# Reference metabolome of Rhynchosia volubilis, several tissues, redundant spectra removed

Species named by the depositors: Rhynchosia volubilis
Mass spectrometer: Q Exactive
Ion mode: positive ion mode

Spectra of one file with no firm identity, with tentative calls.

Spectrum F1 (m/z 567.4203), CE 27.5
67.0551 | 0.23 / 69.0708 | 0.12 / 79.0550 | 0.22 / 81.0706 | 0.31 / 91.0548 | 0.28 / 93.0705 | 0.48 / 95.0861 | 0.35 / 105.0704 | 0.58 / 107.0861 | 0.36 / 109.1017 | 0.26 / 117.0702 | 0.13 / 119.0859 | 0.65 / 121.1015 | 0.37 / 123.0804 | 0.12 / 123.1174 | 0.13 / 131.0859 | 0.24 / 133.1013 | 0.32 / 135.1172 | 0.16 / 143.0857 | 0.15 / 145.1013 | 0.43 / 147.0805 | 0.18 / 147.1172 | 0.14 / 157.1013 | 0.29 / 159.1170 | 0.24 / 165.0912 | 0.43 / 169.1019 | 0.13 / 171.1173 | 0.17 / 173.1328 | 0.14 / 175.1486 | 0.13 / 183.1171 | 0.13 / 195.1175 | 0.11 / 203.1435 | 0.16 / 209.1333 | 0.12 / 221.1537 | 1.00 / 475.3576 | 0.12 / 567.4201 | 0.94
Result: Likely formula C40H54O2 ([M+H]+, ion C40H55O2+).
Annotated peaks: 67.0551 = C5H7+; 69.0708 = C5H9+; 79.0550 = C6H7+; 81.0706 = C6H9+; 91.0548 = C7H7+; 93.0705 = C7H9+; 95.0861 = C7H11+; 105.0704 = C8H9+; 107.0861 = C8H11+; 109.1017 = C8H13+; 117.0702 = C9H9+; 119.0859 = C9H11+; 121.1015 = C9H13+; 123.0804 = C8H11O+; 123.1174 = C9H15+; 131.0859 = C10H11+; 133.1013 = C10H13+; 135.1172 = C10H15+; 143.0857 = C11H11+; 145.1013 = C11H13+; 147.0805 = C10H11O+; 147.1172 = C11H15+; 157.1013 = C12H13+; 159.1170 = C12H15+; 165.0912 = C10H13O2+; 169.1019 = C13H13+; 171.1173 = C13H15+; 173.1328 = C13H17+; 175.1486 = C13H19+; 183.1171 = C14H15+; 195.1175 = C15H15+; 203.1435 = C14H19O+; 209.1333 = C16H17+; 221.1537 = C14H21O2+; 475.3576 = C33H47O2+; 567.4201 = precursor
Ranked candidates for C40H54O2 [M+H]+: Diatoxanthin, CC(C#CC1=C(C)CC(O)CC1(C)C)=CC=CC(C)=CC=CC=C(C)C=CC=C(C)C=CC1=C(C)CC(O)CC1(C)C (0.07); CC(C#CC1=C(C)CCCC1(C)C)=CC=CC(C)=CC=CC=C(C)C=CC=C(C)C=CC12OC(CC1(C)C)CC2(C)O (in silico) (0.03); none of these (0.90)

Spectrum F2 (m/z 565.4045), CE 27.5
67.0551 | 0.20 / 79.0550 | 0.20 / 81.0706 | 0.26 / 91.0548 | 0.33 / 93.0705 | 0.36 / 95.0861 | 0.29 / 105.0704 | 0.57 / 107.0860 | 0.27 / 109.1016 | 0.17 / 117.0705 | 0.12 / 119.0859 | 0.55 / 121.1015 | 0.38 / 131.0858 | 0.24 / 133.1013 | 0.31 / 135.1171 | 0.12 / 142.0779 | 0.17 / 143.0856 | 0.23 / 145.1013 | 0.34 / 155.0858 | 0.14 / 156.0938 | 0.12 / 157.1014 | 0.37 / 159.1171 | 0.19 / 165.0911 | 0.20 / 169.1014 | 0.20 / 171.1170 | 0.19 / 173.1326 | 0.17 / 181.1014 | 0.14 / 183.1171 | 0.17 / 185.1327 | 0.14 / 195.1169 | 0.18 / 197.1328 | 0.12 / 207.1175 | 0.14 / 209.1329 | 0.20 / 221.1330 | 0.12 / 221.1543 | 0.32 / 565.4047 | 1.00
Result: Tentatively CC(C#CC1=C(C)CC(O)CC1(C)C)=CC=CC(C)=CC=CC=C(C)C=CC=C(C)C#CC1C(C)=CC(O)CC1(C)C or a related isomer (C40H52O2, [M+H]+).
Annotated peaks: 67.0551 = C5H7+; 79.0550 = C6H7+; 81.0706 = C6H9+; 91.0548 = C7H7+; 93.0705 = C7H9+; 95.0861 = C7H11+; 105.0704 = C8H9+; 107.0860 = C8H11+; 109.1016 = C8H13+; 117.0705 = C9H9+; 119.0859 = C9H11+; 121.1015 = C9H13+; 131.0858 = C10H11+; 133.1013 = C10H13+; 135.1171 = C10H15+; 142.0779 = C11H10+•; 143.0856 = C11H11+; 145.1013 = C11H13+; 155.0858 = C12H11+; 156.0938 = C12H12+•; 157.1014 = C12H13+; 159.1171 = C12H15+; 165.0911 = C10H13O2+; 169.1014 = C13H13+; 171.1170 = C13H15+; 173.1326 = C13H17+; 181.1014 = C14H13+; 183.1171 = C14H15+; 185.1327 = C14H17+; 195.1169 = C15H15+; 197.1328 = C15H17+; 207.1175 = C16H15+; 209.1329 = C16H17+; 221.1330 = C17H17+; 221.1543 = C14H21O2+; 565.4047 = precursor
Ranked candidates: violaxanthin, CC(C=CC=C(C)C=CC12OC1(C)CC(O)CC2(C)C)=CC=CC=C(C)C=CC=C(C)C=CC12OC1(C)CC(O)CC2(C)C as [M+H-2H2O]+ (0.05); CC(C#CC1=C(C)CC(O)CC1(C)C)=CC=CC(C)=CC=CC=C(C)C=CC=C(C)C#CC1C(C)=CC(O)CC1(C)C as [M+H]+ (0.05); none of these (0.90)

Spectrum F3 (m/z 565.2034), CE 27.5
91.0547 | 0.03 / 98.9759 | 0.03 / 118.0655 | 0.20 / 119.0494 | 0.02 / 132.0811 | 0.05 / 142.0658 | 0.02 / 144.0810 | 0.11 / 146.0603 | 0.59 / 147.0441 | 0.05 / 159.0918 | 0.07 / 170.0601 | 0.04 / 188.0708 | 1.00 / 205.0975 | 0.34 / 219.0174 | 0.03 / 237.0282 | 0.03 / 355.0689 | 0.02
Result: Candidate ion formulas, none certain: C26H33N2O12+ (score 0.63, explains 89%). Under C26H33N2O12+: main product ions: 205.0975 C11H13N2O2+, 188.0708 C11H10NO2+, 159.0918 C10H11N2+, 147.0441 C9H7O2+, 146.0603 C9H8NO+, 144.0810 C10H10N+, 132.0811 C9H10N+, 118.0655 C8H8N+.

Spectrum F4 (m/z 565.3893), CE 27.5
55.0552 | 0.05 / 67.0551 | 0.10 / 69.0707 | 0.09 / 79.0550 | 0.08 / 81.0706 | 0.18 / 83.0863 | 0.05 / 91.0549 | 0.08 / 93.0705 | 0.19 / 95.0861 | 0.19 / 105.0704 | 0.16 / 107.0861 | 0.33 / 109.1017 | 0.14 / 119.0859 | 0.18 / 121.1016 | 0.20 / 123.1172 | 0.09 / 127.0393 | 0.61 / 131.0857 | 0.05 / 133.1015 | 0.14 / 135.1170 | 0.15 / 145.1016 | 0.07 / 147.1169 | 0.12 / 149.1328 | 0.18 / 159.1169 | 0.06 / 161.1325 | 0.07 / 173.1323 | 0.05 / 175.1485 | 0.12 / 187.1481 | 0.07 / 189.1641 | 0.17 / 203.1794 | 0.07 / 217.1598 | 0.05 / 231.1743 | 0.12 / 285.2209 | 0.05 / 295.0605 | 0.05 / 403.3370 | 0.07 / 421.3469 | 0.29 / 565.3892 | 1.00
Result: Best ion formula, uncertain: C36H53O5+.
Annotated peaks: 55.0552 = C4H7+; 67.0551 = C5H7+; 69.0707 = C5H9+; 79.0550 = C6H7+; 81.0706 = C6H9+; 83.0863 = C6H11+; 91.0549 = C7H7+; 93.0705 = C7H9+; 95.0861 = C7H11+; 105.0704 = C8H9+; 107.0861 = C8H11+; 109.1017 = C8H13+; 119.0859 = C9H11+; 121.1016 = C9H13+; 123.1172 = C9H15+; 127.0393 = C6H7O3+; 131.0857 = C10H11+; 133.1015 = C10H13+; 135.1170 = C10H15+; 145.1016 = C11H13+; 147.1169 = C11H15+; 149.1328 = C11H17+; 159.1169 = C12H15+; 161.1325 = C12H17+; 173.1323 = C13H17+; 175.1485 = C13H19+; 187.1481 = C14H19+; 189.1641 = C14H21+; 203.1794 = C15H23+; 217.1598 = C15H21O+; 231.1743 = C16H23O+; 285.2209 = C20H29O+; 403.3370 = C30H43+; 421.3469 = C30H45O+; 565.3892 = precursor

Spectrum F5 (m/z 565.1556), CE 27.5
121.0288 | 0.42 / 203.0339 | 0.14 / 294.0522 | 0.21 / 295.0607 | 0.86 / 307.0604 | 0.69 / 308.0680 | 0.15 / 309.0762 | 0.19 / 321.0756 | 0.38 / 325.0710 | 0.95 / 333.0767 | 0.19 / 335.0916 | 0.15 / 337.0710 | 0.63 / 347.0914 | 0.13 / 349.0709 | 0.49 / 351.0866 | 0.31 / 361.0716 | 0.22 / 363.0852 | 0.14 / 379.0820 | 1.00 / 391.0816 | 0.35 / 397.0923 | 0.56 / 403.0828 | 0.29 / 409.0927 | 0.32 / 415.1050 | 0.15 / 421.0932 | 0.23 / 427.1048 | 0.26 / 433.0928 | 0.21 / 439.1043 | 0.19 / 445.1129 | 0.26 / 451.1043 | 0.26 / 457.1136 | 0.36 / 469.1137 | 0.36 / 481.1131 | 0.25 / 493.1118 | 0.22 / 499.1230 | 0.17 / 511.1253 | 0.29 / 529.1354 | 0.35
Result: Composition C26H29O14+; not identified further. Class: Flavonoids.
Annotated peaks: 121.0288 = C7H5O2+; 203.0339 = C11H7O4+; 294.0522 = C17H10O5+•; 295.0607 = C17H11O5+; 307.0604 = C18H11O5+; 308.0680 = C18H12O5+•; 309.0762 = C18H13O5+; 321.0756 = C19H13O5+; 325.0710 = C18H13O6+; 335.0916 = C20H15O5+; 337.0710 = C19H13O6+; 351.0866 = C20H15O6+; 397.0923 = C21H17O8+; 403.0828 = C23H15O7+; 421.0932 = C23H17O8+; 433.0928 = C24H17O8+; 439.1043 = C23H19O9+; 445.1129 = C22H21O10+; 451.1043 = C24H19O9+; 457.1136 = C23H21O10+; 469.1137 = C24H21O10+; 481.1131 = C25H21O10+; 499.1230 = C25H23O11+; 511.1253 = C26H23O11+; 529.1354 = C26H25O12+

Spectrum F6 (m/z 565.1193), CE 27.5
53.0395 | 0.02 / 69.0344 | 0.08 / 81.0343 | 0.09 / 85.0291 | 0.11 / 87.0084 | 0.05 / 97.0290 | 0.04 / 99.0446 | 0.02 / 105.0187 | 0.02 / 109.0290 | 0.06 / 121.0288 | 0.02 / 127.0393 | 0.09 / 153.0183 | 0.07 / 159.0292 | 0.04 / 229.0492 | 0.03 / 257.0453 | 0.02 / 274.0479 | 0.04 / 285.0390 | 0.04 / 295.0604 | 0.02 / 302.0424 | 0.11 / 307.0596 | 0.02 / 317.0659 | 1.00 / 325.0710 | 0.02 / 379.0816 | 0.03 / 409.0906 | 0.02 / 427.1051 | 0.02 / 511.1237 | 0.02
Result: Likely Isorhamnetin 3-(6''-malonylglucoside), COc1cc(-c2oc3cc(O)cc(O)c3c(=O)c2OC2OC(COC(=O)CC(=O)O)C(O)C(O)C2O)ccc1O or a close isomer (C25H24O15, [M+H]+). Class: Flavonoids.
Annotated peaks: 69.0344 = C4H5O+; 81.0343 = C5H5O+; 85.0291 = C4H5O2+; 87.0084 = C3H3O3+; 97.0290 = C5H5O2+; 109.0290 = C6H5O2+; 127.0393 = C6H7O3+; 153.0183 = C7H5O4+; 302.0424 = C15H10O7+•; 317.0659 = C16H13O7+
Ranked candidates for C25H24O15 [M+H]+: Isorhamnetin 3-(6''-malonylglucoside), COc1cc(-c2oc3cc(O)cc(O)c3c(=O)c2OC2OC(COC(=O)CC(=O)O)C(O)C(O)C2O)ccc1O (0.47); none of these (0.53)

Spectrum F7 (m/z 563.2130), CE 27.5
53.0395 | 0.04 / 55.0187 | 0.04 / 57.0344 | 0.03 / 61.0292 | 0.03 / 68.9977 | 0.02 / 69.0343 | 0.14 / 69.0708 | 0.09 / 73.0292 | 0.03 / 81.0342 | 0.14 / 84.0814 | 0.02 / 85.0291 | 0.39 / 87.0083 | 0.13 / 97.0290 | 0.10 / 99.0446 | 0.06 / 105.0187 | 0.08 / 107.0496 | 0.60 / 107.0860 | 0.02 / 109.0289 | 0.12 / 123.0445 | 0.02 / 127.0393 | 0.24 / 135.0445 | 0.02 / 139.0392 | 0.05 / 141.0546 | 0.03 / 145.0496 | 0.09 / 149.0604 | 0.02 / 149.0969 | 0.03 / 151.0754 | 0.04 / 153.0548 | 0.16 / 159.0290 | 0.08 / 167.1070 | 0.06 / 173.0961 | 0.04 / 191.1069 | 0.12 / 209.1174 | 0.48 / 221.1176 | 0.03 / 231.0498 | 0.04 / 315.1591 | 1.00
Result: Likely formula C28H34O12 ([M+H]+, ion C28H35O12+).
Annotated peaks: 53.0395 = C4H5+; 69.0343 = C4H5O+; 69.0708 = C5H9+; 81.0342 = C5H5O+; 85.0291 = C4H5O2+; 87.0083 = C3H3O3+; 97.0290 = C5H5O2+; 99.0446 = C5H7O2+; 105.0187 = C3H5O4+; 107.0496 = C7H7O+; 109.0289 = C6H5O2+; 127.0393 = C6H7O3+; 139.0392 = C7H7O3+; 145.0496 = C6H9O4+; 153.0548 = C8H9O3+; 159.0290 = C6H7O5+; 167.1070 = C10H15O2+; 173.0961 = C12H13O+; 191.1069 = C12H15O2+; 209.1174 = C12H17O3+; 315.1591 = C19H23O4+

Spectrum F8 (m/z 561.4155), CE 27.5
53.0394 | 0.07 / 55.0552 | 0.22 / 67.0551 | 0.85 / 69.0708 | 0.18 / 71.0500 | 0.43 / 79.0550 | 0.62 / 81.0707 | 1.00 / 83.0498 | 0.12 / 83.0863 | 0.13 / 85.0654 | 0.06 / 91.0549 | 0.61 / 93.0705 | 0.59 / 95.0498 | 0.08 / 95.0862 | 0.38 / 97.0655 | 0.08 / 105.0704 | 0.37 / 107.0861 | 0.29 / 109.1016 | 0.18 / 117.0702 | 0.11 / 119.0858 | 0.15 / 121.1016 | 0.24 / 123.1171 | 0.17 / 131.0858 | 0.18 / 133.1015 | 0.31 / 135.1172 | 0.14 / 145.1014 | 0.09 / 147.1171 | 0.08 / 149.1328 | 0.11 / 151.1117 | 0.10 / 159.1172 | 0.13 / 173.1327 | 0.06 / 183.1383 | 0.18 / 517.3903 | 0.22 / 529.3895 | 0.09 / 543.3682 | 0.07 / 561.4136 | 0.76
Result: Best ion formula, uncertain: C34H57O6+.
Annotated peaks: 53.0394 = C4H5+; 55.0552 = C4H7+; 67.0551 = C5H7+; 69.0708 = C5H9+; 71.0500 = C4H7O+; 79.0550 = C6H7+; 81.0707 = C6H9+; 83.0498 = C5H7O+; 83.0863 = C6H11+; 85.0654 = C5H9O+; 91.0549 = C7H7+; 93.0705 = C7H9+; 95.0498 = C6H7O+; 95.0862 = C7H11+; 97.0655 = C6H9O+; 105.0704 = C8H9+; 107.0861 = C8H11+; 109.1016 = C8H13+; 117.0702 = C9H9+; 119.0858 = C9H11+; 121.1016 = C9H13+; 123.1171 = C9H15+; 131.0858 = C10H11+; 133.1015 = C10H13+; 135.1172 = C10H15+; 145.1014 = C11H13+; 147.1171 = C11H15+; 149.1328 = C11H17+; 151.1117 = C10H15O+; 159.1172 = C12H15+; 173.1327 = C13H17+; 183.1383 = C11H19O2+; 517.3903 = C32H53O5+; 529.3895 = C33H53O5+; 561.4136 = precursor

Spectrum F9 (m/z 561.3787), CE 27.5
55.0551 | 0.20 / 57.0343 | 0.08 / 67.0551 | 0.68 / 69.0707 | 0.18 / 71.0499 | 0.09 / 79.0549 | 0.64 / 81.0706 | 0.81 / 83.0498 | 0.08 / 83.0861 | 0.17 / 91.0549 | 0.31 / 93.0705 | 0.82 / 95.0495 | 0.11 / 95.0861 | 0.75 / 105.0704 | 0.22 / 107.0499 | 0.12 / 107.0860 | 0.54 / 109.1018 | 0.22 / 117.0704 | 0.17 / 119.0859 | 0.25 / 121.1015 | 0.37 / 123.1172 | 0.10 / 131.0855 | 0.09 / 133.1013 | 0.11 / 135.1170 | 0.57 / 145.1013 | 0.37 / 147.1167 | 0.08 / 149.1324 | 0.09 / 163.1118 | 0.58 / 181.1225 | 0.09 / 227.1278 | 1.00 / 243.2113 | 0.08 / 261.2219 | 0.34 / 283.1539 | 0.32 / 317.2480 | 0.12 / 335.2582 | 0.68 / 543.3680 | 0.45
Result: Likely formula C33H52O7 ([M+H]+, ion C33H53O7+).
Annotated peaks: 55.0551 = C4H7+; 57.0343 = C3H5O+; 67.0551 = C5H7+; 69.0707 = C5H9+; 71.0499 = C4H7O+; 79.0549 = C6H7+; 81.0706 = C6H9+; 83.0498 = C5H7O+; 83.0861 = C6H11+; 91.0549 = C7H7+; 93.0705 = C7H9+; 95.0495 = C6H7O+; 95.0861 = C7H11+; 105.0704 = C8H9+; 107.0499 = C7H7O+; 107.0860 = C8H11+; 109.1018 = C8H13+; 117.0704 = C9H9+; 119.0859 = C9H11+; 121.1015 = C9H13+; 123.1172 = C9H15+; 131.0855 = C10H11+; 133.1013 = C10H13+; 135.1170 = C10H15+; 145.1013 = C11H13+; 147.1167 = C11H15+; 149.1324 = C11H17+; 163.1118 = C11H15O+; 181.1225 = C11H17O2+; 227.1278 = C12H19O4+; 243.2113 = C18H27+; 261.2219 = C18H29O+; 283.1539 = C15H23O5+; 317.2480 = C21H33O2+; 335.2582 = C21H35O3+; 543.3680 = C33H51O6+

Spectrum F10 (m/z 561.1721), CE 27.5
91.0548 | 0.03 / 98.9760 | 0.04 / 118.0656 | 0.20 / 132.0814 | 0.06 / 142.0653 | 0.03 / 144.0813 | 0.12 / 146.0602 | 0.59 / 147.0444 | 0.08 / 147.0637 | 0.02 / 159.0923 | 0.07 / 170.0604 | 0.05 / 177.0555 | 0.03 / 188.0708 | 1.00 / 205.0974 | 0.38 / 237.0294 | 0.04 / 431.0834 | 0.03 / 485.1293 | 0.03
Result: Candidate ion formulas, none certain: C18H35N4O12P2+ (score 0.14, explains 97%). By mass alone: 159.0923 C10H11N2+, 144.0813 C10H10N+, 132.0814 C9H10N+, 118.0656 C8H8N+.

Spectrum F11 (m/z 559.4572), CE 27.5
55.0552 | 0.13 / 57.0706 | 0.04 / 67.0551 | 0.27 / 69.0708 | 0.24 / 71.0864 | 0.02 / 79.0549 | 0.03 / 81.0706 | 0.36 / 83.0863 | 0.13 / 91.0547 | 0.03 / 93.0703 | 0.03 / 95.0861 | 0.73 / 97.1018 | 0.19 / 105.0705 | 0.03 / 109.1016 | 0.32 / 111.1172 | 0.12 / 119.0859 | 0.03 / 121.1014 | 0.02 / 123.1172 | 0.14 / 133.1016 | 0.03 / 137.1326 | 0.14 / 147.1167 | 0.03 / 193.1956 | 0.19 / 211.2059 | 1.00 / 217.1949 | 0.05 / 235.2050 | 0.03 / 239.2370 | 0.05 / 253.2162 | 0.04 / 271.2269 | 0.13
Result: By mass alone: 137.1326 C10H17+, 123.1172 C9H15+, 111.1172 C8H15+, 109.1016 C8H13+, 97.1018 C7H13+, 95.0861 C7H11+.

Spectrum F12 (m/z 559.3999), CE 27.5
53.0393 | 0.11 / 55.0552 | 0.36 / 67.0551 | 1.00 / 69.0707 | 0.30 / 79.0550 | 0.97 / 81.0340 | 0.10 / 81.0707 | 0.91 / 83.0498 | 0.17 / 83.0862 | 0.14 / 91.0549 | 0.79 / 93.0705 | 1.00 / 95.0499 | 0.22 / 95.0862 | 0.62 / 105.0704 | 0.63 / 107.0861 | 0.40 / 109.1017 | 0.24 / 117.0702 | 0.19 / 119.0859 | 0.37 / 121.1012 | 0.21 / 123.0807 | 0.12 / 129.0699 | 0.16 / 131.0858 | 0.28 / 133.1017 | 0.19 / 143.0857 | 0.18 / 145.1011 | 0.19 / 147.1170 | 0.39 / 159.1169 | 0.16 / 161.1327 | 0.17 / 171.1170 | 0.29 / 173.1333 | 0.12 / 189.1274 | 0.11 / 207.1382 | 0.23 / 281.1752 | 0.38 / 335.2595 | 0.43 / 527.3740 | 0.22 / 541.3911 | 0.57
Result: Best ion formula, uncertain: C34H55O6+.
Annotated peaks: 53.0393 = C4H5+; 55.0552 = C4H7+; 67.0551 = C5H7+; 69.0707 = C5H9+; 79.0550 = C6H7+; 81.0340 = C5H5O+; 81.0707 = C6H9+; 83.0498 = C5H7O+; 83.0862 = C6H11+; 91.0549 = C7H7+; 93.0705 = C7H9+; 95.0499 = C6H7O+; 95.0862 = C7H11+; 105.0704 = C8H9+; 107.0861 = C8H11+; 109.1017 = C8H13+; 117.0702 = C9H9+; 119.0859 = C9H11+; 121.1012 = C9H13+; 123.0807 = C8H11O+; 129.0699 = C10H9+; 131.0858 = C10H11+; 133.1017 = C10H13+; 143.0857 = C11H11+; 145.1011 = C11H13+; 147.1170 = C11H15+; 159.1169 = C12H15+; 161.1327 = C12H17+; 171.1170 = C13H15+; 173.1333 = C13H17+; 189.1274 = C13H17O+; 207.1382 = C13H19O2+; 281.1752 = C16H25O4+; 335.2595 = C21H35O3+; 527.3740 = C33H51O5+; 541.3911 = C34H53O5+

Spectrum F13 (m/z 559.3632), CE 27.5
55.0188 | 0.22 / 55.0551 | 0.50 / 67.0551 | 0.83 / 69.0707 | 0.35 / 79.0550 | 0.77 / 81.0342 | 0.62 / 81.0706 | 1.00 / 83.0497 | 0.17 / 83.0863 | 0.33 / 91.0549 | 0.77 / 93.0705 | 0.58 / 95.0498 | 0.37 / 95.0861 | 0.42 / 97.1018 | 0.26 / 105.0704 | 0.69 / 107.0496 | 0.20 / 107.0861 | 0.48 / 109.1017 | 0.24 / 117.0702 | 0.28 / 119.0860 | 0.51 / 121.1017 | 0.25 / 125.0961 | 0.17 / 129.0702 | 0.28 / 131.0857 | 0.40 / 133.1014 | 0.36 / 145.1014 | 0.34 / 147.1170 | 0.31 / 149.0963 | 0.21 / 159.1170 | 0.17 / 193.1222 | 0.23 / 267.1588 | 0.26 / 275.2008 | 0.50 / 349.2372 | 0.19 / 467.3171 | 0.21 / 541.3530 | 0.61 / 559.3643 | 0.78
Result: Best ion formula, uncertain: C33H51O7+.
Annotated peaks: 55.0188 = C3H3O+; 55.0551 = C4H7+; 67.0551 = C5H7+; 69.0707 = C5H9+; 79.0550 = C6H7+; 81.0342 = C5H5O+; 81.0706 = C6H9+; 83.0497 = C5H7O+; 83.0863 = C6H11+; 91.0549 = C7H7+; 93.0705 = C7H9+; 95.0498 = C6H7O+; 95.0861 = C7H11+; 97.1018 = C7H13+; 105.0704 = C8H9+; 107.0496 = C7H7O+; 107.0861 = C8H11+; 109.1017 = C8H13+; 117.0702 = C9H9+; 119.0860 = C9H11+; 121.1017 = C9H13+; 125.0961 = C8H13O+; 129.0702 = C10H9+; 131.0857 = C10H11+; 133.1014 = C10H13+; 145.1014 = C11H13+; 147.1170 = C11H15+; 149.0963 = C10H13O+; 159.1170 = C12H15+; 193.1222 = C12H17O2+; 267.1588 = C15H23O4+; 275.2008 = C18H27O2+; 349.2372 = C21H33O4+; 467.3171 = C30H43O4+; 541.3530 = C33H49O6+; 559.3643 = precursor

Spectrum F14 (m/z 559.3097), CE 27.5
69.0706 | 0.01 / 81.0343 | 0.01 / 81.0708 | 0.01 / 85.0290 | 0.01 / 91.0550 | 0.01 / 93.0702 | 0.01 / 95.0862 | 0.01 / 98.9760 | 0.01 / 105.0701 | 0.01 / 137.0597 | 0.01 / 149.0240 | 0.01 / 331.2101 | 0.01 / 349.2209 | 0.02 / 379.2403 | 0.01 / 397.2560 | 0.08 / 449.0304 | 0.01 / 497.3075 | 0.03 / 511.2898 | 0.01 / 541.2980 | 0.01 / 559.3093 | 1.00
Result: Losses from the precursor: C6H10O5 to 397.2560. By mass alone: 105.0701 C8H9+, 93.0702 C7H9+, 85.0290 C4H5O2+.

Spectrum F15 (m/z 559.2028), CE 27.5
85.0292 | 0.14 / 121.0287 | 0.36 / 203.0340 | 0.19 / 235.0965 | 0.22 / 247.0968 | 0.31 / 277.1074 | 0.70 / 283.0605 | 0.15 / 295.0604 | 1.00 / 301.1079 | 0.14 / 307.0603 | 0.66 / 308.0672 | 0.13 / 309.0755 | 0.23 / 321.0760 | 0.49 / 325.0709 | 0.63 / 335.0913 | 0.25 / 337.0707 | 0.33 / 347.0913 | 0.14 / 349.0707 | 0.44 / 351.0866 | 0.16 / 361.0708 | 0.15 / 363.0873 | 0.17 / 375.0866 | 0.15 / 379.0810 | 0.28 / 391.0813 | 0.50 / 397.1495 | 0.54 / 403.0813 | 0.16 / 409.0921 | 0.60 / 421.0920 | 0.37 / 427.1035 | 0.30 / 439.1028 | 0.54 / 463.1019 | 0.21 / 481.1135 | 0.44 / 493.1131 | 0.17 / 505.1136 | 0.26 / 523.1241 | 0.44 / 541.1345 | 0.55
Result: Losses from the precursor: C6H10O5 to 397.1495, C12H20O10 to 235.0965.

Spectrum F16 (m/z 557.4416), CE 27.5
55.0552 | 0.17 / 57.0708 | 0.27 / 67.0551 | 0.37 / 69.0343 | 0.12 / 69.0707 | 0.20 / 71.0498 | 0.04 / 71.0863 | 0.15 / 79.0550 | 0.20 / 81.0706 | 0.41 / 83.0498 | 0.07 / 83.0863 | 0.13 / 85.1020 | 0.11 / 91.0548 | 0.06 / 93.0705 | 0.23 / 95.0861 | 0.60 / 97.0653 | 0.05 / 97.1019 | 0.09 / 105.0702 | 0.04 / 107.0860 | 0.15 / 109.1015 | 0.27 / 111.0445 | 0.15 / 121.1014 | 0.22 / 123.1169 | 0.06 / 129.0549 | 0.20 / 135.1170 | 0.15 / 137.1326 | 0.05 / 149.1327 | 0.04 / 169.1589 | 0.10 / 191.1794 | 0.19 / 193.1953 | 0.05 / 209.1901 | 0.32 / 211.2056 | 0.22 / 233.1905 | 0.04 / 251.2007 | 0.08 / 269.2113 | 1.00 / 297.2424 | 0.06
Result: By mass alone: 169.1589 C11H21O+, 137.1326 C10H17+, 135.1170 C10H15+, 129.0549 C6H9O3+, 123.1169 C9H15+, 121.1014 C9H13+, 111.0445 C6H7O2+, 109.1015 C8H13+, 107.0860 C8H11+, 97.0653 C6H9O+, 95.0861 C7H11+, 93.0705 C7H9+, 91.0548 C7H7+.
